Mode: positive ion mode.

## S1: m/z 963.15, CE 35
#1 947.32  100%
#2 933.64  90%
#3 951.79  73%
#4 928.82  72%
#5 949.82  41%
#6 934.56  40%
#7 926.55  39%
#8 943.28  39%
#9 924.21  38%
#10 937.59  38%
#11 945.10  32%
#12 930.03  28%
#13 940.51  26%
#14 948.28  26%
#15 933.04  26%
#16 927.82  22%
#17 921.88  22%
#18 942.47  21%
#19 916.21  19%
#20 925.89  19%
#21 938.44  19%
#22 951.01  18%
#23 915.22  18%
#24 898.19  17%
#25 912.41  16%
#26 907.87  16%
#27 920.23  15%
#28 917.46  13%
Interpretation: Likely multiply charged ion. Another ion of the same compound would help confirm this. The spectrum may be mixed. Observed at 2435 s.

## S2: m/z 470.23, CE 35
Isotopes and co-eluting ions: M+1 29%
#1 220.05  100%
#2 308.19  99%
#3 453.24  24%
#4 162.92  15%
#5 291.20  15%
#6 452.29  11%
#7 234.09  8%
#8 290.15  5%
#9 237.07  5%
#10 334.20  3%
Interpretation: Ion formula probably C25H32N3O6+. The call may need more than this one scan. Observed at 2292 s.

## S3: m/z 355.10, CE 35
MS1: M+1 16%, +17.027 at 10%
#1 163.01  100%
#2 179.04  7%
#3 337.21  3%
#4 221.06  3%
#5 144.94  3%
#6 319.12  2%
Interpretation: Ion formula probably C16H19O9+. The call may need more than this one scan. Observed at 2349 s.

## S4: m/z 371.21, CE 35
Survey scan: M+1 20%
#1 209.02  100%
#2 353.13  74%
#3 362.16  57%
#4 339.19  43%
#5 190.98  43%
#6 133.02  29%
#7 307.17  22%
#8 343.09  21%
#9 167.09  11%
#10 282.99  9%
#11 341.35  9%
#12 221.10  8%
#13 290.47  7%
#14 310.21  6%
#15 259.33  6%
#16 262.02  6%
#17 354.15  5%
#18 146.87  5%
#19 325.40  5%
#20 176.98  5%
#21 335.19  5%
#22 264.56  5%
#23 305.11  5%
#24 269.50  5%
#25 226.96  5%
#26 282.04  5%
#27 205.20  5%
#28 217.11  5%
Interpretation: Ion formula probably C19H31O7+. The call may need more than this one scan. Observed at 2756 s.

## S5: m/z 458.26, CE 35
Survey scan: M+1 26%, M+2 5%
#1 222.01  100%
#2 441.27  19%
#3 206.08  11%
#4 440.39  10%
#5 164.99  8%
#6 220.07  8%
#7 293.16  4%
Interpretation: Ion formula probably C25H36N3O5+. The call may need more than this one scan. Observed at 2278 s.
Structure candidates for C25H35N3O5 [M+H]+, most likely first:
- O=C(CCc1ccc(O)c(O)c1)NCCCCNCCCNC(=O)CCc1cccc(O)c1 (in silico) (0.10)
- something else (0.90)

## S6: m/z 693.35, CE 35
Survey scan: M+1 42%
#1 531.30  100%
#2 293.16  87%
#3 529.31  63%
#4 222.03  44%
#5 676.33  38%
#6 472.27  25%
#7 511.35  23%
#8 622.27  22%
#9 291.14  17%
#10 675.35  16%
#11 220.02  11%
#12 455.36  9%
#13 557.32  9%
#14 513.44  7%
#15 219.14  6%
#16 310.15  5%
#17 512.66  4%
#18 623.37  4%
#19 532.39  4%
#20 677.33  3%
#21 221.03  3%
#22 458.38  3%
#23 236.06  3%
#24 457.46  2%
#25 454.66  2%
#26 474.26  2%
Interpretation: Ion formula probably C37H49N4O9+. The call may need more than this one scan. Observed at 2464 s.
Structure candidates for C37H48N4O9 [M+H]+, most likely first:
- O=C(C=Cc1ccc(O)c(O)c1)NCCCN(CCCCNCCCNC(=O)CCc1ccc(O)c(O)c1)C(=O)CCc1ccc(O)c(O)c1 (0.39)
- something else (0.61)

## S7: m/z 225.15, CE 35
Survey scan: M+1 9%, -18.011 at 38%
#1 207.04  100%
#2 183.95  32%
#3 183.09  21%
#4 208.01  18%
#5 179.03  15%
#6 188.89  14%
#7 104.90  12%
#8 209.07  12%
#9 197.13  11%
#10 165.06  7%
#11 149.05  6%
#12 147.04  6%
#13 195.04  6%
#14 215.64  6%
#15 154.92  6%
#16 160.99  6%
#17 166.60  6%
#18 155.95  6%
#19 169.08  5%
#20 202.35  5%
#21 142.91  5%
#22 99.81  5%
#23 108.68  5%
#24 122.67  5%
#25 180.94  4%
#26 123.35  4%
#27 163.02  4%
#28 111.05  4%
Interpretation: Ion formula probably C13H21O3+. The call may need more than this one scan. Observed at 2789 s.

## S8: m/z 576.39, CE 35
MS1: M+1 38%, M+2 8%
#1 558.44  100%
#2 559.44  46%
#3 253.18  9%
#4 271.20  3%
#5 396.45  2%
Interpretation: Ion formula probably C33H54NO7+. The call may need more than this one scan. Observed at 2803 s.

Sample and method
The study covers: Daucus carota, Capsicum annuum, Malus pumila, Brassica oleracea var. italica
MS platform: LTQ-FT (Thermo Fisher Scientific)
Sample: organism: Solanum melongena; isolate: KDRI2022_SE62_KP006; tissue: fruit
Title: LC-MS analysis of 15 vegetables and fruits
